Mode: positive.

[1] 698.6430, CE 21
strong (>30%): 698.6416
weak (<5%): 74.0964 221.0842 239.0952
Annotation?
The ion is C44H85NNaO3+. Another ion of the same compound would help confirm this. Retention time: 9.3 min.

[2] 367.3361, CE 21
strong (>30%): 367.3361 [C27H43+ precursor]
weak (<5%): 81.0701 [C6H9+] 126.8364 135.1170 [C10H15+] 135.1273 147.1168 [C11H15+] 149.1328 [C11H17+] 159.1167 [C12H15+] 175.1481 [C13H19+ (loss of C14H24)] 185.1168 217.1954 [C16H25+ (loss of C11H18)] 229.1949 [C17H25+ (loss of C10H18)] 247.2402 285.2980
What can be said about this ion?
[M+H-2H2O]+ of C27H46O2; a weak lead is 25-Hydroxycholesterol, CC(CCCC(C)(C)O)C1CCC2C3CC=C4CC(O)CCC4(C)C3CCC12C or something close to it. This scan alone may not settle the call. Retention time: 9.5 min.
Structure candidates for C27H46O2 [M+H-2H2O]+, most likely first: 25-Hydroxycholesterol, CC(CCCC(C)(C)O)C1CCC2C3CC=C4CC(O)CCC4(C)C3CCC12C (33%); 22R-hydroxycholesterol (LMST01010086), CC(C)CCC(O)C(C)C1CCC2C3CC=C4CC(O)CCC4(C)C3CCC12C (3%); none of these (64%)

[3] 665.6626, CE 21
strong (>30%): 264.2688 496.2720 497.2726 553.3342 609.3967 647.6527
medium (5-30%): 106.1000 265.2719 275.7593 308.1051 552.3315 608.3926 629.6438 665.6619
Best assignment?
Best ion formula, uncertain: C43H86NO3+. What was isolated is the M+1 isotope of that ion. Retention time: 9.5 min.

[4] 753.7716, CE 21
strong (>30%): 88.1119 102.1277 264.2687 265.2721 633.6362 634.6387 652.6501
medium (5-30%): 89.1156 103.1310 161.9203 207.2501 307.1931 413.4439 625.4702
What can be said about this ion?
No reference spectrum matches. No confident formula. Retention time: 9.3 min.

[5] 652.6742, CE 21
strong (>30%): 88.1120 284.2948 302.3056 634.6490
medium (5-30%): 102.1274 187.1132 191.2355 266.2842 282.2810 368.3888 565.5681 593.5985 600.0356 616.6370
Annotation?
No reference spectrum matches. No confident formula. Retention time: 9.6 min.

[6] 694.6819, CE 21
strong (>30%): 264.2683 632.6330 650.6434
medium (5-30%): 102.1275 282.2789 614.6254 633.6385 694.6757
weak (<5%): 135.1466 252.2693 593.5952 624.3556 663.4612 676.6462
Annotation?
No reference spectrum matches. Tentative formulas, best first: C43H88N3O3+ (70% of fragment height). The first would be C43H87N3O3 as [M+H]+. Under C43H88N3O3+: fragments: 650.6434 C42H84NO3+, 632.6330 C42H82NO2+, 282.2789 C18H36NO+, 264.2683 C18H34N+, 252.2693 C17H34N+, 102.1275 C6H16N+. Retention time: 9.3 min.

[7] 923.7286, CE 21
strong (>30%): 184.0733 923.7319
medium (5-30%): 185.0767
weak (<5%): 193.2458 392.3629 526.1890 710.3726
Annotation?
Tentatively the lipid PC 46:4 (C54H100NO8P, [M+H]+). What was isolated is the M+1 isotope of that ion. Retention time: 9.5 min.

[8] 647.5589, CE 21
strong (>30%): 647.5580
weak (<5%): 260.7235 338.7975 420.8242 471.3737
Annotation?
The ion is C39H76NaO5+. Another ion of the same compound would help confirm this. Retention time: 9.4 min.

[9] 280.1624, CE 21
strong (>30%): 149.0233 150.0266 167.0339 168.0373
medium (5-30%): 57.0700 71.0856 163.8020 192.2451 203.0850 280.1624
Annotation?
The ion is C16H23O4+. What was isolated is the M+1 isotope of that ion. Retention time: 9.6 min.

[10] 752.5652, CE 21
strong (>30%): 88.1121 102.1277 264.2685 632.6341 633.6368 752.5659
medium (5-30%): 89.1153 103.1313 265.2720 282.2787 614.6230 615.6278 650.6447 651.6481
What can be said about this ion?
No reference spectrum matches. No confident formula. The spectrum may be mixed. Retention time: 9.3 min.

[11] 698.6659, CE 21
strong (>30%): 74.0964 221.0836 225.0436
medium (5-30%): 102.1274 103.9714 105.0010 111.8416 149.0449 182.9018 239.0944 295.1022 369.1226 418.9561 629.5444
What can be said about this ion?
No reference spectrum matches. No confident formula. The spectrum may be mixed. Retention time: 9.4 min.

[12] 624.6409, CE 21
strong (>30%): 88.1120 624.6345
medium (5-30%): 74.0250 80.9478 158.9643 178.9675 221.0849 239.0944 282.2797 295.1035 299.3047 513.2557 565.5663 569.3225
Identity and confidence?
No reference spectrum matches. No confident formula. Mass differences fit C3H9N to 565.5663. Retention time: 9.4 min.

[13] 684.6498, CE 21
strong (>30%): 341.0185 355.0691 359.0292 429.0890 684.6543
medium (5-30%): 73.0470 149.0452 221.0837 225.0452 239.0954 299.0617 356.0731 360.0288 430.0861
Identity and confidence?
Best ion formula, uncertain: C42H86NO5+. This scan alone may not settle the call. Retention time: 9.4 min.

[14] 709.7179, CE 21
strong (>30%): 203.0856 264.2683 [C18H34N+] 632.6337 [C42H82NO2+ (loss of C3H11NO)] 650.6417
medium (5-30%): 148.8673 494.4213 510.9462 550.9876 614.6222 [C42H80NO+ (loss of C3H13NO2)]
Which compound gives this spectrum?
Tentatively the lipid Cer 45:1;O2 (C45H89NO3, [M+NH4]+). This scan alone may not settle the call. Retention time: 9.3 min.

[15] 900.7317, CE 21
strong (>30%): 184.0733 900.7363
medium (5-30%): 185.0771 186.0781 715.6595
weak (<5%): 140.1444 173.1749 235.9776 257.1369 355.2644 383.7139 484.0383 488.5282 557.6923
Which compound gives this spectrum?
Likely the lipid PC 44:2 (C52H100NO8P, [M+H]+). What was isolated is the M+2 isotope of that ion. Retention time: 9.6 min.

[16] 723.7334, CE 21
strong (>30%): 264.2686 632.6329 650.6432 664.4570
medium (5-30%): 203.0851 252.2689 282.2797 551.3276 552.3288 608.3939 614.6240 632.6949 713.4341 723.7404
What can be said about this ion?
Best ion formula, uncertain: C46H95N2O3+. Retention time: 9.3 min.

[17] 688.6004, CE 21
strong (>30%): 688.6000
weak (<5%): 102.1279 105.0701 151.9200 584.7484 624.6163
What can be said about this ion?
The ion is C42H83KNO3+. Another ion of the same compound would help confirm this. Retention time: 9.3 min.

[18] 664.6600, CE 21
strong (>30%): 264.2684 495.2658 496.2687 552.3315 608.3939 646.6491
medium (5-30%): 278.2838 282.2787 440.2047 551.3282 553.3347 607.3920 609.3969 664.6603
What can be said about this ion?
The ion is C43H86NO3+. The spectrum may be mixed. Retention time: 9.5 min.

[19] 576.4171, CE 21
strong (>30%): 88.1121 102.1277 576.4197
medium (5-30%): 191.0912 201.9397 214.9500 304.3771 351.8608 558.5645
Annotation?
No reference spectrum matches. No confident formula. Retention time: 9.7 min.

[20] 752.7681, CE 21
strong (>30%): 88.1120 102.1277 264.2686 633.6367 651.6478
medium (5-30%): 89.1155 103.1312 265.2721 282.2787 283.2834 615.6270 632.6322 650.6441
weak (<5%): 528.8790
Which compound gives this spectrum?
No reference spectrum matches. Tentative formulas, best first: C49H102NOS+ (46% of fragment height). Retention time: 9.3 min.

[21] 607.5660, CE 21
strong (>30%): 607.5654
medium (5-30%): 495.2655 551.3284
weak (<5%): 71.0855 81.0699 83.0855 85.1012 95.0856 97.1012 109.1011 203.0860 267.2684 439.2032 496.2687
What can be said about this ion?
The ion is C39H75O4+. This scan alone may not settle the call. Retention time: 9.4 min.

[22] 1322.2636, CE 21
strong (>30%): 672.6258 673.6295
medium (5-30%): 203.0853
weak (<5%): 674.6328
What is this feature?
Best ion formula, uncertain: C84H166N2NaO6+. Some main peaks are unassigned, so the spectrum may be mixed. Retention time: 9.3 min.

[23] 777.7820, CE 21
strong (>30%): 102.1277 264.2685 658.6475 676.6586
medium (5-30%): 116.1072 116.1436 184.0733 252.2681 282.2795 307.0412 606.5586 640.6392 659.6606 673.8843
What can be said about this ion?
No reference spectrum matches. No confident formula. Retention time: 9.3 min.

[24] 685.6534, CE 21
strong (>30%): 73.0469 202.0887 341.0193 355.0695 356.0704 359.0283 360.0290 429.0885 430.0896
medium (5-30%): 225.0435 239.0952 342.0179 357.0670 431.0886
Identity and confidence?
Likely siloxane background ion. The spectrum may be mixed. Retention time: 9.4 min.

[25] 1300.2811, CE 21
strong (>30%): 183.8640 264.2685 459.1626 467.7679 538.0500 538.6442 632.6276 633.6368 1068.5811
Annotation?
The ion is C84H167N2O6+. This scan alone may not settle the call. Some main peaks are unassigned, so the spectrum may be mixed. Retention time: 9.3 min.

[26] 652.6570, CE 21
strong (>30%): 634.6489 [C42H84NO2+ (loss of H2O)] 652.6600 [C42H86NO3+ precursor]
medium (5-30%): 88.1120 [C5H14N+] 266.2843 [C18H36N+] 284.2947 [C18H38NO+] 302.3053 [C18H40NO2+] 368.3890 [C24H50NO+]
weak (<5%): 616.6383 [C42H82NO+ (loss of 2 H2O)] 635.6511
Identity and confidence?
Likely the lipid Cer 42:0;O2 (C42H85NO3, [M+H]+). Retention time: 9.5 min.

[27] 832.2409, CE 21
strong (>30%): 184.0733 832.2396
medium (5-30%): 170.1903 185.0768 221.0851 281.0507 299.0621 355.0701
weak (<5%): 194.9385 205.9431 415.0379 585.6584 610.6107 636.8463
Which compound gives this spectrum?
Likely siloxane background ion. The spectrum may be mixed. Retention time: 9.6 min.

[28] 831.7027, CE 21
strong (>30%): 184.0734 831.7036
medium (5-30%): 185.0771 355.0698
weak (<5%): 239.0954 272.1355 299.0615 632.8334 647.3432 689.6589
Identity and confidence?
Likely the lipid PC O-40:1 (C48H96NO7P, [M+H]+). What was isolated is the M+1 isotope of that ion. Retention time: 9.6 min.

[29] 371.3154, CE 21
strong (>30%): 111.0441 [C6H7O2+] 129.0544 [C6H9O3+] 147.0652 [C6H11O4+] 355.0698 371.3158 [C22H43O4+ precursor]
medium (5-30%): 57.0700 [C4H9+ from *CCCC] 80.9484 95.1150 96.8792 133.0861 241.1800 [C14H25O3+ from *C(=O)CCCCC(=O)OCC(CC)CCCC] 259.1902 [C14H27O4+ from *OC(=O)CCCCC(=O)OCC(CC)CCCC] 280.7383 285.0099
What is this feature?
Likely Di(2-ethylhexyl) adipate, CCCCC(CC)COC(=O)CCCCC(=O)OCC(CC)CCCC (C22H42O4, [M+H]+). Class: Fatty Acyls. Retention time: 9.6 min.
Structure candidates for C22H42O4 [M+H]+, most likely first: Di(2-ethylhexyl) adipate, CCCCC(CC)COC(=O)CCCCC(=O)OCC(CC)CCCC (87%); Dioctyl adipate, CCCCCCCCOC(=O)CCCCC(=O)OCCCCCCCC (3%); none of these (10%)

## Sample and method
Organism or sample type: Homo sapiens; human cytomegalovirus
Acquired on: Thermo Orbitrap Exploris 240
Time: 72 hours post infection
Method: positive mode, reversed phase C18
Dose: 100 ug/mL
Treatment: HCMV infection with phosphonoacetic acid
Material: cultured primary fibroblast cells
Strain: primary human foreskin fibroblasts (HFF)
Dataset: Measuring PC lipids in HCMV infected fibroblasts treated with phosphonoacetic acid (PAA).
